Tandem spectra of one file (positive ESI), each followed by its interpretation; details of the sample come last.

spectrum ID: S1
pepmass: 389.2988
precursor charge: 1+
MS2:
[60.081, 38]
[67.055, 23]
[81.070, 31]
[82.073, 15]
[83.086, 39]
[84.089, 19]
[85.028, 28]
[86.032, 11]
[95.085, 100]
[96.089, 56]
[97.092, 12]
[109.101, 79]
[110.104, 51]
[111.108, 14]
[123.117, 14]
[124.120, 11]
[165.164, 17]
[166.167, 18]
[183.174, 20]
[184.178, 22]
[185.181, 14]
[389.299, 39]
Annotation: By mass alone: 165.164 C12H21+, 123.117 C9H15+, 109.101 C8H13+, 95.085 C7H11+, 85.028 C4H5O2+, 83.086 C6H11+, 81.070 C6H9+, 67.055 C5H7+, 60.081 C3H10N+. RT = 5.4 min

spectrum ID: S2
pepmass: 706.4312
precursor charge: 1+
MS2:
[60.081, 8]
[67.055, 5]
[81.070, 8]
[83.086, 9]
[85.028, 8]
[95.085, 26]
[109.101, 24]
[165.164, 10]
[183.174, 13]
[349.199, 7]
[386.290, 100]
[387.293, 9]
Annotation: Ranked ion formulas (unconfirmed): C42H60NO8+ (95% of fragment height). By mass alone: 165.164 C12H21+, 109.101 C8H13+, 95.085 C7H11+, 85.028 C4H5O2+, 83.086 C6H11+, 81.070 C6H9+, 60.081 C3H10N+. RT = 5.4 min

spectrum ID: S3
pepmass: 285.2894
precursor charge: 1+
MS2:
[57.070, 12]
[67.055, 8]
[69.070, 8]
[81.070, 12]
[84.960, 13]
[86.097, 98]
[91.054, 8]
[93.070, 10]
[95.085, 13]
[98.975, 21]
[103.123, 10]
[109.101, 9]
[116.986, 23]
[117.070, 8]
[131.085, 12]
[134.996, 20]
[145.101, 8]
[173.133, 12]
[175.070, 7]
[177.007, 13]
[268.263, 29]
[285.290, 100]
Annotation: C17H37N2O+; most likely C17H36N2O as [M+H]+. No structure assigned. (p = 0.87). RT = 5.4 min.
Peak formulas, by exact mass: m/z 57.070 C4H9+; m/z 67.055 C5H7+; m/z 69.070 C5H9+; m/z 81.070 C6H9+; m/z 86.097 C5H12N+ loss of C12H25NO; m/z 91.054 C7H7+ loss of C10H30N2O; m/z 93.070 C7H9+ loss of C10H28N2O; m/z 95.085 C7H11+ loss of C10H26N2O; m/z 103.123 C5H15N2+ loss of C12H22O; m/z 109.101 C8H13+ loss of C9H24N2O; m/z 268.263 C17H34NO+ loss of NH3; m/z 285.290 precursor

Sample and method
Source: Homo sapiens
Instrument: Q Exactive
Study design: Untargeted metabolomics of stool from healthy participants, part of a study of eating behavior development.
Sample: clinical group: healthy; method: C18 RP-UHPLC, Q Exactive, positive mode; material: stool; extract: ethanol-water (9:1)
Study: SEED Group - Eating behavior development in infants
Tags: Metabolomics
